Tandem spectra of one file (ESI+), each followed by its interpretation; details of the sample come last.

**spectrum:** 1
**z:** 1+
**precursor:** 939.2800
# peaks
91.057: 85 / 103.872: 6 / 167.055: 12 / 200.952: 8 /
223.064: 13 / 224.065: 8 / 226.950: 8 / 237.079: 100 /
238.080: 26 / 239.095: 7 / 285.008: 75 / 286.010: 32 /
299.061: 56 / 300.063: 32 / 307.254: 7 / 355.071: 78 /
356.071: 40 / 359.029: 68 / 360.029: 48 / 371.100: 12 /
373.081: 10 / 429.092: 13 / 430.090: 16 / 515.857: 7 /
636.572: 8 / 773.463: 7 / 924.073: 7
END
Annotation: Reads as siloxane background ion. Confidence 0.95. RT 7.1 min.

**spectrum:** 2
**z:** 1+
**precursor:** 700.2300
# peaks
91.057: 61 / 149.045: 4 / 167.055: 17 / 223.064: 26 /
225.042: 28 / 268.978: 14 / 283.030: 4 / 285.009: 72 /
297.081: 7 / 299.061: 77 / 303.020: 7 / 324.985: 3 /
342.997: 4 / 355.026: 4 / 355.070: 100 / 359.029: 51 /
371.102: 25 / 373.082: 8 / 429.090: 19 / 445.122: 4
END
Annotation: Reads as siloxane background ion. Confidence 0.95. RT 6.1 min.

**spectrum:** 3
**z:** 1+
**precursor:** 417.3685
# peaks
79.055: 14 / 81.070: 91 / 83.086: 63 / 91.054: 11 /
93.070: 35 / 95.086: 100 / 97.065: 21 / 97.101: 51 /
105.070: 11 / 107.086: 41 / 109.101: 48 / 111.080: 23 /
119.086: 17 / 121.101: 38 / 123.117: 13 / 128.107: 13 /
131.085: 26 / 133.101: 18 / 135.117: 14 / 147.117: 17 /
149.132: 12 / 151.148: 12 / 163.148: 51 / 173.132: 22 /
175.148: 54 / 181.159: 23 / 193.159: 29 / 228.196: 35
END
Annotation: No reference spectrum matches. Ranked ion formulas (unconfirmed): C23H49N2O4+ (score 0.70, explains 100%). Under C23H49N2O4+: fragments: 228.196 C13H26NO2+, 193.159 C13H21O+, 181.159 C12H21O+, 175.148 C13H19+, 173.132 C13H17+, 163.148 C12H19+, 151.148 C11H19+, 149.132 C11H17+, 147.117 C11H15+, 135.117 C10H15+, 133.101 C10H13+, 131.085 C10H11+, 128.107 C7H14NO+, 123.117 C9H15+, 121.101 C9H13+, 119.086 C9H11+, 111.080 C7H11O+, 109.101 C8H13+, 107.086 C8H11+, 105.070 C8H9+, 97.101 C7H13+, 97.065 C6H9O+, 95.086 C7H11+, 93.070 C7H9+, 91.054 C7H7+, 83.086 C6H11+, 81.070 C6H9+, 79.055 C6H7+. RT 5.8 min.

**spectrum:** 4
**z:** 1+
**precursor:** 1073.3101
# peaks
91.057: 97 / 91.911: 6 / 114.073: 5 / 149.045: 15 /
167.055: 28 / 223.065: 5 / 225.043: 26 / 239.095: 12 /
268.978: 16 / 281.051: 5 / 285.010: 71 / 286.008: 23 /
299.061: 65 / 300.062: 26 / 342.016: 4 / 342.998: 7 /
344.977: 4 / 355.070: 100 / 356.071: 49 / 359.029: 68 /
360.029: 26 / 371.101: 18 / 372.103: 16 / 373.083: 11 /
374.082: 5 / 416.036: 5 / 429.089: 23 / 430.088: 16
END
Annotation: Reads as siloxane background ion. Confidence 0.95. RT 7.6 min.

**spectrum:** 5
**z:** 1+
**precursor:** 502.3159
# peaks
97.930: 5 / 102.051: 5 / 111.081: 6 [C7H11O+] / 123.121: 6 /
133.101: 100 [C10H13+] / 149.096: 29 [C10H13O+] / 171.101: 16 [C9H15O3+] / 189.113: 7 [C9H17O4+] /
189.996: 5
END
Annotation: Likely CCCc1ccc(C2OC(C(O)CO)C3OC(c4ccc(CCC)cc4)OC(CCC)C3O2)cc1 (C29H40O6, [M+NH4]+). Class: Benzene and substituted derivatives. Confidence 0.80. RT 5.5 min.
Chance of each structure for C29H40O6 [M+NH4]+: 80% CCCc1ccc(C2OC(C(O)CO)C3OC(c4ccc(CCC)cc4)OC(CCC)C3O2)cc1 | 20% other

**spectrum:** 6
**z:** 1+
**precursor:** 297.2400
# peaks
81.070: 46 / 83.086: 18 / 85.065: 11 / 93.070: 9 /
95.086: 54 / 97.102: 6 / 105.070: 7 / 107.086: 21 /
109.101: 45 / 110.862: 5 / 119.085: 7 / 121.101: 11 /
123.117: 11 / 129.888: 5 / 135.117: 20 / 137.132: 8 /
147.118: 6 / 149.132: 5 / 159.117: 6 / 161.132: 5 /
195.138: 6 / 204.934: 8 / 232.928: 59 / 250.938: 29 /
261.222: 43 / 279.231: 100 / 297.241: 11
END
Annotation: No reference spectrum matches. No formula scored well. Small ions: 97.102 C7H13+, 95.086 C7H11+, 93.070 C7H9+, 85.065 C5H9O+, 83.086 C6H11+, 81.070 C6H9+. RT 4.9 min.

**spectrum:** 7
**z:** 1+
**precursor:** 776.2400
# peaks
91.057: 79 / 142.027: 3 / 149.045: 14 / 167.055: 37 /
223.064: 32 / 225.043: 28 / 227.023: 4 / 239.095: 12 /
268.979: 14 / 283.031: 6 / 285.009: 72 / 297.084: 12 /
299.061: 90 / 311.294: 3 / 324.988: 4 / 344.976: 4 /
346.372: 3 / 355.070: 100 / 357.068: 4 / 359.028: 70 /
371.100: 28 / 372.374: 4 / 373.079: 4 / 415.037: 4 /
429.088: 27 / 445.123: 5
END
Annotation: Reads as siloxane background ion. Confidence 0.95. RT 5.9 min.

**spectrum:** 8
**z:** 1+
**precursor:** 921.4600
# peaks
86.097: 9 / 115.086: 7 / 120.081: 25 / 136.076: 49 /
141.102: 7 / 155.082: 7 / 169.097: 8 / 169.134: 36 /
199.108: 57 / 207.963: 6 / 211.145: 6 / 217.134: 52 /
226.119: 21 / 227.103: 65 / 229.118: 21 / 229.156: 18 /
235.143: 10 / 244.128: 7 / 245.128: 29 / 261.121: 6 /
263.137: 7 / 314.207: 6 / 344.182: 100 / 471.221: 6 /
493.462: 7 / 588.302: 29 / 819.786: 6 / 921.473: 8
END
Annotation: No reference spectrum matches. No formula scored well. Small ions: 169.134 C9H17N2O+, 169.097 C8H13N2O2+, 141.102 C7H13N2O+, 136.076 C8H10NO+, 120.081 C8H10N+, 115.086 C5H11N2O+, 86.097 C5H12N+. Commonly read as 136.076 (tyrosine immonium), 120.081 (phenylalanine immonium), though other structures fit. RT 3.0 min.

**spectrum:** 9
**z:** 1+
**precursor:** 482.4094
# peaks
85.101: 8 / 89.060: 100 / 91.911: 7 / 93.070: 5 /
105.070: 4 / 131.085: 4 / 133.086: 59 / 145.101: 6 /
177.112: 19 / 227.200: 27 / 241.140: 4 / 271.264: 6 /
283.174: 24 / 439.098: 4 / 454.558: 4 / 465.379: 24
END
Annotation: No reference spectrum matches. No formula scored well. Small ions: 145.101 C11H13+, 133.086 C6H13O3+, 89.060 C4H9O2+, 85.101 C6H13+. Commonly read as 133.086 (polyethylene glycol unit), 89.060 (polyethylene glycol unit), though other structures fit. RT 5.6 min.

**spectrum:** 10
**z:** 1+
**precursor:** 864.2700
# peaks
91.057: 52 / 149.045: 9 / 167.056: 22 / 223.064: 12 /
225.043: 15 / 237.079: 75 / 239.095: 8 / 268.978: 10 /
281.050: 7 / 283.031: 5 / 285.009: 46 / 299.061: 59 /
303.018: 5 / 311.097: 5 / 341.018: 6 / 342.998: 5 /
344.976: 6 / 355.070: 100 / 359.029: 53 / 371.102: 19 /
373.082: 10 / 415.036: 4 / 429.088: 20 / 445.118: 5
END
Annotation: Reads as siloxane background ion. Confidence 0.95. RT 5.8 min.

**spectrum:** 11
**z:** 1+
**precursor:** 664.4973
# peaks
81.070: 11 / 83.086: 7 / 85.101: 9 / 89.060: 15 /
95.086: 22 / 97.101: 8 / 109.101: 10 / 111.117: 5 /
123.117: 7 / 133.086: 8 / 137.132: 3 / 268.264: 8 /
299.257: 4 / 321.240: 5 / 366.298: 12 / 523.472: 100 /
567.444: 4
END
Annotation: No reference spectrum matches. No formula scored well. Small ions: 133.086 C6H13O3+, 123.117 C9H15+, 111.117 C8H15+, 109.101 C8H13+, 97.101 C7H13+, 95.086 C7H11+, 89.060 C4H9O2+, 85.101 C6H13+, 83.086 C6H11+, 81.070 C6H9+. RT 5.5 min.

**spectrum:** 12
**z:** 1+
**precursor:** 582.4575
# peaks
89.060: 18 [C4H9O2+] / 91.911: 8 / 122.873: 4 / 133.086: 6 [C6H13O3+] /
282.281: 19 / 283.263: 100 [C18H35O2+] / 299.305: 5 / 311.295: 16 [C20H39O2+] /
537.537: 6
END
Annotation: Tentatively CCCCCCCCCCCCCCCC(=O)OCCOCCOCCOCCOCCOCCOCCO or a related isomer (C30H60O9, [M+NH4]+). Confidence 0.69. RT 5.8 min.
Chance of each structure for C30H60O9 [M+NH4]+: 69% CCCCCCCCCCCCCCCC(=O)OCCOCCOCCOCCOCCOCCOCCO | 31% other

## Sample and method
MS platform: Q Exactive
This injection: medium: LB; run type: medium control
Data set: Pseud Bac timecourse
Repository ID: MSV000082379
